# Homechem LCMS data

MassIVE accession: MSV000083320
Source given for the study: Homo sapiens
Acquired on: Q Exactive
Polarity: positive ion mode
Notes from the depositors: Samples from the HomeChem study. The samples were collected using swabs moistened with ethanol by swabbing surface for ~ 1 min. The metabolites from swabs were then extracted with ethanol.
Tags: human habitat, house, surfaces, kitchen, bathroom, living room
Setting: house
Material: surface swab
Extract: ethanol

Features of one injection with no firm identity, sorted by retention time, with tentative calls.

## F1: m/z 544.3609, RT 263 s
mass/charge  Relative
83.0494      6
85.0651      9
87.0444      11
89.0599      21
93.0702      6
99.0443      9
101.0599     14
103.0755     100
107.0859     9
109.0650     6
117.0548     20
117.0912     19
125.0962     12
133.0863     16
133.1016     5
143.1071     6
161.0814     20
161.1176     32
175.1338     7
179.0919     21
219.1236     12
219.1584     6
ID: Low-mass fragments fit 161.1176 C8H17O3+, 161.0814 C7H13O4+, 143.1071 C8H15O2+, 133.1016 C10H13+, 133.0863 C6H13O3+, 125.0962 C8H13O+, 117.0912 C6H13O2+, 117.0548 C5H9O3+, 109.0650 C7H9O+, 107.0859 C8H11+, 103.0755 C5H11O2+, 101.0599 C5H9O2+, 99.0443 C5H7O2+, 93.0702 C7H9+, 89.0599 C4H9O2+, 87.0444 C4H7O2+, 85.0651 C5H9O+, 83.0494 C5H7O+. Possible markers: 133.0863 (polyethylene glycol unit), 89.0599 (polyethylene glycol unit). Formula candidates: C27H50N3O8+, score 0.18.

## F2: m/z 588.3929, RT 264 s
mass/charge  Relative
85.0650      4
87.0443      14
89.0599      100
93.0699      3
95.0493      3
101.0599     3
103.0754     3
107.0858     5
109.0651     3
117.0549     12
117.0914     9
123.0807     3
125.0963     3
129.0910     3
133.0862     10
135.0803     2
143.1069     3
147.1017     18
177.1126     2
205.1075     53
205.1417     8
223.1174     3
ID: Low-mass fragments fit 147.1017 C7H15O3+, 133.0862 C6H13O3+, 117.0914 C6H13O2+, 117.0549 C5H9O3+, 89.0599 C4H9O2+, 87.0443 C4H7O2+. Possible markers: 89.0599 (polyethylene glycol unit).

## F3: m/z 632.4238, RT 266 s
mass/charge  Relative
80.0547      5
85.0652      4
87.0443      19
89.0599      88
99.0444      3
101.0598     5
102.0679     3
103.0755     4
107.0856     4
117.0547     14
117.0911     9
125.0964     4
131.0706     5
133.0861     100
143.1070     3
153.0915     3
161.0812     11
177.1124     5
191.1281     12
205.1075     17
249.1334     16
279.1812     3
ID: Ion formula probably C29H62NO13+.
Annotated peaks: 249.1334 = C11H21O6+ | 205.1075 = C9H17O5+ | 191.1281 = C9H19O4+ | 177.1124 = C8H17O4+ | 161.0812 = C7H13O4+ | 133.0861 = C6H13O3+ | 131.0706 = C6H11O3+ | 125.0964 = C8H13O+ | 117.0911 = C6H13O2+ | 117.0547 = C5H9O3+ | 107.0856 = C8H11+ | 103.0755 = C5H11O2+ | 101.0598 = C5H9O2+ | 89.0599 = C4H9O2+ | 87.0443 = C4H7O2+

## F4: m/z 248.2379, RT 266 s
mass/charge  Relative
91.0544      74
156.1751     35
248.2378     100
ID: Tentatively Benzyl-dimethyl-octylammonium, CCCCCCCC[N+](C)(C)Cc1ccccc1 (C17H30N, [M]+).
Annotated peaks: 248.2378 = C17H30N+ precursor | 156.1751 = C10H22N+ loss of C7H8 | 91.0544 = C7H7+ loss of C10H23N
Candidates for C17H30N [M]+, with the chance of each: Benzyl-dimethyl-octylammonium, CCCCCCCC[N+](C)(C)Cc1ccccc1 (0.64) | other (0.36)

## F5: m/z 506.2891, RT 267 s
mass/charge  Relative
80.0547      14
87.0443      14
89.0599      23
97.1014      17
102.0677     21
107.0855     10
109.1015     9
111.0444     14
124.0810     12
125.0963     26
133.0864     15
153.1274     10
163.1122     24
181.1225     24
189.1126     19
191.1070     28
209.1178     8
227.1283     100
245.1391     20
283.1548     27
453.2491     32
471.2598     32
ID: Low-mass fragments fit 163.1122 C11H15O+, 153.1274 C10H17O+, 133.0864 C6H13O3+, 125.0963 C8H13O+, 111.0444 C6H7O2+, 109.1015 C8H13+, 107.0855 C8H11+, 97.1014 C7H13+, 89.0599 C4H9O2+, 87.0443 C4H7O2+. Possible markers: 89.0599 (polyethylene glycol unit).

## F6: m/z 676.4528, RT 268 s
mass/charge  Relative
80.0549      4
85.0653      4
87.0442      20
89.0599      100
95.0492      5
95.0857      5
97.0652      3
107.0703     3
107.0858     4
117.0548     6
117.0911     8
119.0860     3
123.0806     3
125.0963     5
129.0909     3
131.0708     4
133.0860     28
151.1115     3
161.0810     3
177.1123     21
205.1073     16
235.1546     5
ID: Low-mass fragments fit 133.0860 C6H13O3+, 117.0911 C6H13O2+, 117.0548 C5H9O3+, 89.0599 C4H9O2+, 87.0442 C4H7O2+. Possible markers: 133.0860 (polyethylene glycol unit), 89.0599 (polyethylene glycol unit).

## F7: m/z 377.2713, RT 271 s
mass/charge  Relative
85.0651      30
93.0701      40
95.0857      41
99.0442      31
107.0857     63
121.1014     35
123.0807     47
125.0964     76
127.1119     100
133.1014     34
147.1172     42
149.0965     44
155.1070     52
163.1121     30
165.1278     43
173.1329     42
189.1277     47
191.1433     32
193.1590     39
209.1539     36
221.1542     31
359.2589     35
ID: Low-mass fragments fit 173.1329 C13H17+, 165.1278 C11H17O+, 163.1121 C11H15O+, 155.1070 C9H15O2+, 149.0965 C10H13O+, 147.1172 C11H15+, 133.1014 C10H13+, 127.1119 C8H15O+, 125.0964 C8H13O+, 123.0807 C8H11O+, 121.1014 C9H13+, 107.0857 C8H11+, 99.0442 C5H7O2+, 95.0857 C7H11+, 93.0701 C7H9+, 85.0651 C5H9O+.

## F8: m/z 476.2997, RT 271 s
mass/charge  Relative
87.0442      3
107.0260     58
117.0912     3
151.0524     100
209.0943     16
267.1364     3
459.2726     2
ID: Formula candidates: C22H47KNO7+, score 0.14.

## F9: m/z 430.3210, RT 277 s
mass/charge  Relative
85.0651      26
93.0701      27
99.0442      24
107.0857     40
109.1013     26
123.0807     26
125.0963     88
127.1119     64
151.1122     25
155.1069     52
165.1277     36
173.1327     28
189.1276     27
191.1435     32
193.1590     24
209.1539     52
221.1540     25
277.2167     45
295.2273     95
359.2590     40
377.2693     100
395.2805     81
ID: Low-mass fragments fit 173.1327 C13H17+, 165.1277 C11H17O+, 155.1069 C9H15O2+, 151.1122 C10H15O+, 127.1119 C8H15O+, 125.0963 C8H13O+, 123.0807 C8H11O+, 109.1013 C8H13+, 107.0857 C8H11+, 99.0442 C5H7O2+, 93.0701 C7H9+, 85.0651 C5H9O+.

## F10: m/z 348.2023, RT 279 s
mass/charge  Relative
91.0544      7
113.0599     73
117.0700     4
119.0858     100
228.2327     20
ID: Ion formula probably C16H30NO7+.
Annotated peaks: 119.0858 = C9H11+ | 117.0700 = C9H9+ | 113.0599 = C6H9O2+ | 91.0544 = C7H7+

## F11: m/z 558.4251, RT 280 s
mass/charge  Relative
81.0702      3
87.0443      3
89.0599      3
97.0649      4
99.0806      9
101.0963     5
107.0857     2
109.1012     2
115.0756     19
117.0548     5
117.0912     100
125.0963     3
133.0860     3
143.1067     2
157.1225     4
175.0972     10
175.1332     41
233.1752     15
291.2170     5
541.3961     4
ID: Tentatively PPG (9), CC(O)COC(C)COC(C)COC(C)COC(C)COC(C)COC(C)COC(C)COC(C)CO (C27H56O10, [M+NH4]+). Likely class: Organooxygen compounds.
Annotated peaks: 541.3961 = C27H57O10+ loss of NH3 | 291.2170 = C15H31O5+ | 233.1752 = C12H25O4+ | 175.1332 = C9H19O3+ | 175.0972 = C8H15O4+ | 117.0912 = C6H13O2+ | 117.0548 = C5H9O3+ | 115.0756 = C6H11O2+ | 101.0963 = C6H13O+ | 99.0806 = C6H11O+ | 97.0649 = C6H9O+
Candidates for C27H56O10 [M+NH4]+, with the chance of each: PPG (9), CC(O)COC(C)COC(C)COC(C)COC(C)COC(C)COC(C)COC(C)COC(C)CO (0.66) | other (0.34)

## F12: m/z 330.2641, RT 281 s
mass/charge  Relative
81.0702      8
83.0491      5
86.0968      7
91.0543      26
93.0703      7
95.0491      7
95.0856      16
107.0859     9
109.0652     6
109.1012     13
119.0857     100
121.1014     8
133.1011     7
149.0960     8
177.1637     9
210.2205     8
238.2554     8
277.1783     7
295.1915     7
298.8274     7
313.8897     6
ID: Likely formula C18H32O4 ([M+NH4]+, ion C18H36NO4+).
Annotated peaks: 177.1637 = C13H21+ loss of C5H15NO4 | 149.0960 = C10H13O+ loss of C8H23NO3 | 133.1011 = C10H13+ loss of C8H23NO4 | 121.1014 = C9H13+ | 119.0857 = C9H11+ | 109.1012 = C8H13+ | 109.0652 = C7H9O+ | 107.0859 = C8H11+ | 95.0856 = C7H11+ | 95.0491 = C6H7O+ | 93.0703 = C7H9+ | 91.0543 = C7H7+ | 83.0491 = C5H7O+ | 81.0702 = C6H9+

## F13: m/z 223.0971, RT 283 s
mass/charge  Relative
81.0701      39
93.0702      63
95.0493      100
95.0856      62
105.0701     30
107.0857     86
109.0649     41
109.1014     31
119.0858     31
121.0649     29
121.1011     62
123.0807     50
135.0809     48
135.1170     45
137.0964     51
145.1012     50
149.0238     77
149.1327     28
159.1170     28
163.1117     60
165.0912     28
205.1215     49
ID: Likely formula C12H14O4 ([M+H]+, ion C12H15O4+).
Annotated peaks: 165.0912 = C10H13O2+ loss of C2H2O2 | 149.0238 = C8H5O3+ loss of C4H10O | 145.1012 = C11H13+ loss of CH2O4 | 137.0964 = C9H13O+ loss of C3H2O3 | 135.1170 = C10H15+ loss of C2O4 | 135.0809 = C9H11O+ loss of C3H4O3 | 123.0807 = C8H11O+ loss of C4H4O3 | 121.1011 = C9H13+ loss of C3H2O4 | 121.0649 = C8H9O+ loss of C4H6O3 | 119.0858 = C9H11+ loss of C3H4O4 | 109.1014 = C8H13+ loss of C4H2O4 | 109.0649 = C7H9O+ loss of C5H6O3 | 107.0857 = C8H11+ loss of C4H4O4 | 105.0701 = C8H9+ loss of C4H6O4 | 95.0856 = C7H11+ loss of C5H4O4 | 95.0493 = C6H7O+ loss of C6H8O3 | 93.0702 = C7H9+ loss of C5H6O4 | 81.0701 = C6H9+ loss of C6H6O4

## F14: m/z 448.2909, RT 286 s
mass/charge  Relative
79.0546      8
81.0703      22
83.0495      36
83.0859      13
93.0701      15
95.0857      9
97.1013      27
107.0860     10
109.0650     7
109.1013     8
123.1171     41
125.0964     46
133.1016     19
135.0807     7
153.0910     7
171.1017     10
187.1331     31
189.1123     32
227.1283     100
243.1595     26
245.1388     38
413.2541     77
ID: Ion formula probably C22H42NO8+.
Annotated peaks: 413.2541 = C22H37O7+ loss of H2O + NH3 | 245.1388 = C12H21O5+ | 243.1595 = C13H23O4+ | 227.1283 = C12H19O4+ | 189.1123 = C9H17O4+ | 187.1331 = C10H19O3+ | 171.1017 = C9H15O3+ | 153.0910 = C9H13O2+ | 135.0807 = C9H11O+ | 133.1016 = C10H13+ | 125.0964 = C8H13O+ | 123.1171 = C9H15+ | 109.1013 = C8H13+ | 109.0650 = C7H9O+ | 107.0860 = C8H11+ | 97.1013 = C7H13+ | 95.0857 = C7H11+ | 93.0701 = C7H9+ | 83.0859 = C6H11+ | 83.0495 = C5H7O+ | 81.0703 = C6H9+ | 79.0546 = C6H7+

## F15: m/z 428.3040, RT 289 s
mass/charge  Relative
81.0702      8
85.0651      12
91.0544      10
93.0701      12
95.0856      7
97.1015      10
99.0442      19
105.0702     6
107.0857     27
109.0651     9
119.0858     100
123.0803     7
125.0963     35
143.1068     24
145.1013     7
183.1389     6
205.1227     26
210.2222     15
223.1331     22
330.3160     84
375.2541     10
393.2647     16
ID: Low-mass fragments fit 145.1013 C11H13+, 143.1068 C8H15O2+, 125.0963 C8H13O+, 123.0803 C8H11O+, 119.0858 C9H11+, 109.0651 C7H9O+, 107.0857 C8H11+, 105.0702 C8H9+, 99.0442 C5H7O2+, 97.1015 C7H13+, 95.0856 C7H11+, 93.0701 C7H9+, 91.0544 C7H7+, 85.0651 C5H9O+, 81.0702 C6H9+.
